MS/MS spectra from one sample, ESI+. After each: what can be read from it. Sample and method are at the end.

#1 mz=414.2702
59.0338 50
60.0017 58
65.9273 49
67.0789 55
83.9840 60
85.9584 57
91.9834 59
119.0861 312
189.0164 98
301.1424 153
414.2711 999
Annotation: [M+Na]+ of C24H38O4; a weak lead is Dioctyl Phthalate, CCCCCCCCOC(=O)c1ccccc1C(=O)OCCCCCCCC or something close to it. What was isolated is the M+1 isotope of that ion. Retention 671 s.

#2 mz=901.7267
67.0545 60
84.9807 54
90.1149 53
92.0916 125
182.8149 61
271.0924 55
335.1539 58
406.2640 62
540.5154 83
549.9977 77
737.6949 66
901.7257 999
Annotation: Ion formula probably C57H98NaO6+. This scan alone may not settle the call. Retention 773 s.

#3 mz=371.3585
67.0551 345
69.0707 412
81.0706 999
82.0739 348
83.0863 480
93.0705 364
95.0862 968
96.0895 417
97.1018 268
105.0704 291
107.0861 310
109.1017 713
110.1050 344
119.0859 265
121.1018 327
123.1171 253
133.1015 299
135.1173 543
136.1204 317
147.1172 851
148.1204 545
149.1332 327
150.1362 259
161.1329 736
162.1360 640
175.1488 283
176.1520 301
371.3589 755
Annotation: Ion formula probably C27H45+. What was isolated is the M+2 isotope of that ion. Retention 805 s.

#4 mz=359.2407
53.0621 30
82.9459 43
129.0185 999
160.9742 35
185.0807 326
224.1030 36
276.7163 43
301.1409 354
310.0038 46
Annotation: Composition C17H36NaO6+; not identified further. Another ion of the same compound would help confirm this. Retention 815 s.

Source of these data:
Source: Homo sapiens
Extract: chloroform/methanol (2:1)
Method: positive mode (ESI+)
Material: plasma
Title: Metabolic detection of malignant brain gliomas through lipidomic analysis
Tags: Malignant brain gliomas, Lipidomics
